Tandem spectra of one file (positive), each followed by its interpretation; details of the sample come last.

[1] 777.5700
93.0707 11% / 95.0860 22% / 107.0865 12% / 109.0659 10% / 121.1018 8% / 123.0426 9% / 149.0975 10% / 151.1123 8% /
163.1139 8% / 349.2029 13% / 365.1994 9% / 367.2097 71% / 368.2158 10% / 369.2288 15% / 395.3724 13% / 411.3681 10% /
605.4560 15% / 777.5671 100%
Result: Fragments with one fitting formula: 109.0659 C7H9O+, 107.0865 C8H11+, 95.0860 C7H11+, 93.0707 C7H9+. Formula: undetermined. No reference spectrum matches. Eluted at 6.8 min.

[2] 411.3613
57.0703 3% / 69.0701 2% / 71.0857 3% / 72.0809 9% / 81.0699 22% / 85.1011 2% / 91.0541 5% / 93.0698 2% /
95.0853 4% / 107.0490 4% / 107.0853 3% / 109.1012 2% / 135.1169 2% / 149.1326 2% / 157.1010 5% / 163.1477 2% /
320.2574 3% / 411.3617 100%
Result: Fragments with one fitting formula: 157.1010 C12H13+, 149.1326 C11H17+, 135.1169 C10H15+, 109.1012 C8H13+, 107.0853 C8H11+, 95.0853 C7H11+, 93.0698 C7H9+, 91.0541 C7H7+, 85.1011 C6H13+, 81.0699 C6H9+, 72.0809 C4H10N+, 71.0857 C5H11+, 69.0701 C5H9+, 57.0703 C4H9+. Often a marker: 91.0541 (benzyl or tropylium); isomers are possible. Formula: undetermined. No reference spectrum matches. Eluted at 6.8 min.

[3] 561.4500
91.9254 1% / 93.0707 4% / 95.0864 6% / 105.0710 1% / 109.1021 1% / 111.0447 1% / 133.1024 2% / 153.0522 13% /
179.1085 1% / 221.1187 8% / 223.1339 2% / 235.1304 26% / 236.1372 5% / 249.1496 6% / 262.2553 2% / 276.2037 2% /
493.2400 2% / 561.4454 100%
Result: Fragments with one fitting formula: 133.1024 C10H13+, 95.0864 C7H11+, 93.0707 C7H9+. Formula: undetermined. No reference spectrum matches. Eluted at 6.8 min.

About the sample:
Sample origin: Homo sapiens
MS platform: Q Exactive
Preparation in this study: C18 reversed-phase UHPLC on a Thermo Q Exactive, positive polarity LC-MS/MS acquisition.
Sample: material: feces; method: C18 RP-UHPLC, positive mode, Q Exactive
Dataset: ONR HumanStudy
Keywords: Sleep
MassIVE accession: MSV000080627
